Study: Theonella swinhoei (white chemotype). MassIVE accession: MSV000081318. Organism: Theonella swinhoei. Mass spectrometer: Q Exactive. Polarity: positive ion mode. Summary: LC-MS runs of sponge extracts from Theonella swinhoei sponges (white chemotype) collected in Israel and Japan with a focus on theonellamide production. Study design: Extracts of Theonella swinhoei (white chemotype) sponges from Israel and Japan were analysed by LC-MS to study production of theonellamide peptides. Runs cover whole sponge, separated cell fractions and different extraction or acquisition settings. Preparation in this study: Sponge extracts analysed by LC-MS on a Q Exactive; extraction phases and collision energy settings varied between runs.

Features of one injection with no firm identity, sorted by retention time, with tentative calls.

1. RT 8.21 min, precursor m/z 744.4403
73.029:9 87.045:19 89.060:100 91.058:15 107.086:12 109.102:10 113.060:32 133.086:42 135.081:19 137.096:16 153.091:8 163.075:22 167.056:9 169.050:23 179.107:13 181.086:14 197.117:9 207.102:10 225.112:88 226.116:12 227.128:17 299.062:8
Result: Fragments with one fitting formula: 113.060 C6H9O2+, 109.102 C8H13+, 107.086 C8H11+, 89.060 C4H9O2+, 87.045 C4H7O2+, 73.029 C3H5O2+.

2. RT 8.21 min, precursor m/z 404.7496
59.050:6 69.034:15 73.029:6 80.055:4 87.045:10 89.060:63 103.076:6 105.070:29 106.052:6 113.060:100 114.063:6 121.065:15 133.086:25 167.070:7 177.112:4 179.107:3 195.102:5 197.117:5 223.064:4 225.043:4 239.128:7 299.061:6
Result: Fragments with one fitting formula: 121.065 C8H9O+, 113.060 C6H9O2+, 105.070 C8H9+, 103.076 C5H11O2+, 89.060 C4H9O2+, 87.045 C4H7O2+, 73.029 C3H5O2+, 69.034 C4H5O+, 59.050 C3H7O+.

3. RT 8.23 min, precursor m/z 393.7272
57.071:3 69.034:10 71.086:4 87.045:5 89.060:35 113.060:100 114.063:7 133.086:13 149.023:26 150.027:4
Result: Fragments with one fitting formula: 113.060 C6H9O2+, 89.060 C4H9O2+, 69.034 C4H5O+.

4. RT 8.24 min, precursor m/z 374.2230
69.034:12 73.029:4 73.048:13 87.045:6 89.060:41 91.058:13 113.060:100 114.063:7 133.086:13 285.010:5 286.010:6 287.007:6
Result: Fragments with one fitting formula: 113.060 C6H9O2+, 89.060 C4H9O2+, 87.045 C4H7O2+, 69.034 C4H5O+.

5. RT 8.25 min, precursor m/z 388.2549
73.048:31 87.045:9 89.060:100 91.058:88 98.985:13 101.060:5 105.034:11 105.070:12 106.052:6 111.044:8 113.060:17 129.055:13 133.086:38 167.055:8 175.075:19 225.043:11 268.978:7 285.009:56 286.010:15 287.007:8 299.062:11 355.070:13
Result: Fragments with one fitting formula: 129.055 C6H9O3+, 113.060 C6H9O2+, 111.044 C6H7O2+, 105.070 C8H9+, 101.060 C5H9O2+, 89.060 C4H9O2+, 87.045 C4H7O2+.

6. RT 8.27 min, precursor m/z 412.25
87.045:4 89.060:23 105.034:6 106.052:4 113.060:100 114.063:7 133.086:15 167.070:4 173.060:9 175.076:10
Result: Fragments with one fitting formula: 113.060 C6H9O2+, 89.060 C4H9O2+.

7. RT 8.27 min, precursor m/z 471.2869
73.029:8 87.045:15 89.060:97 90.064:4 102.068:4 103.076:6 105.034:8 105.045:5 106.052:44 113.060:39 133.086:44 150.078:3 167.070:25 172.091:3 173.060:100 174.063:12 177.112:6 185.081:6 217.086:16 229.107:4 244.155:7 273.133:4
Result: Fragments with one fitting formula: 113.060 C6H9O2+, 103.076 C5H11O2+, 89.060 C4H9O2+, 87.045 C4H7O2+, 73.029 C3H5O2+.

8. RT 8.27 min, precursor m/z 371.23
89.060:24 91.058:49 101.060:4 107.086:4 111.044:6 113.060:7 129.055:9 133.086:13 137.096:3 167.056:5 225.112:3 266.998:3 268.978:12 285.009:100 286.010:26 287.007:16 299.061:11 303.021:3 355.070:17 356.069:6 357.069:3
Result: Likely siloxane background ion. Confidence 0.95.

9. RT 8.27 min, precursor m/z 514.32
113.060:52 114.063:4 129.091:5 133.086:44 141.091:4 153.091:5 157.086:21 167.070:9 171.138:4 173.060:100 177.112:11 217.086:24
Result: Fragments with one fitting formula: 129.091 C7H13O2+, 113.060 C6H9O2+.

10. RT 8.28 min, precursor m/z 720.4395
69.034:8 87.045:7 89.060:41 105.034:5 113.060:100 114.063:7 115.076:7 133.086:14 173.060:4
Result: Fragments with one fitting formula: 115.076 C6H11O2+, 113.060 C6H9O2+, 89.060 C4H9O2+, 87.045 C4H7O2+, 69.034 C4H5O+.

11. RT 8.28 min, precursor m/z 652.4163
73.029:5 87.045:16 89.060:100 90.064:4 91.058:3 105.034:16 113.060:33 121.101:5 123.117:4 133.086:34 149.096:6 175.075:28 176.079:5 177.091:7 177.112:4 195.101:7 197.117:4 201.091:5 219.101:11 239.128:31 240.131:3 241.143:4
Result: Fragments with one fitting formula: 121.101 C9H13+, 113.060 C6H9O2+, 89.060 C4H9O2+, 87.045 C4H7O2+, 73.029 C3H5O2+.

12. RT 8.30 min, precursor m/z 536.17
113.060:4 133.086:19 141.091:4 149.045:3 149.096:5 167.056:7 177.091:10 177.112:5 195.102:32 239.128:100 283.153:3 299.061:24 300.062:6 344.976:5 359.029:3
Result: Likely siloxane background ion. A better scan would help confirm this. Confidence 0.93.

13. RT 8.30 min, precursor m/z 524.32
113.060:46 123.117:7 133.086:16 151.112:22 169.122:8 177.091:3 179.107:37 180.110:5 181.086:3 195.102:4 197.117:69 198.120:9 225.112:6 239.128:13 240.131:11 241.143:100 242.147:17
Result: Fragments with one fitting formula: 123.117 C9H15+, 113.060 C6H9O2+.

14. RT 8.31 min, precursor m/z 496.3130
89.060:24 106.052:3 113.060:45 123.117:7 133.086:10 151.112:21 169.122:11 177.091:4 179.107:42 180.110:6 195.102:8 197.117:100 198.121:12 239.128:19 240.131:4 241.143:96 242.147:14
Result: Fragments with one fitting formula: 123.117 C9H15+, 113.060 C6H9O2+, 89.060 C4H9O2+.

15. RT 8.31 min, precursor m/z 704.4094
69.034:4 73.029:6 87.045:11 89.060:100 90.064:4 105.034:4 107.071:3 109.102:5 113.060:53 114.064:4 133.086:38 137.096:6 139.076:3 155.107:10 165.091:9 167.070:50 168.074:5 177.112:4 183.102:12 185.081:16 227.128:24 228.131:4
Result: Fragments with one fitting formula: 113.060 C6H9O2+, 109.102 C8H13+, 89.060 C4H9O2+, 87.045 C4H7O2+, 73.029 C3H5O2+.
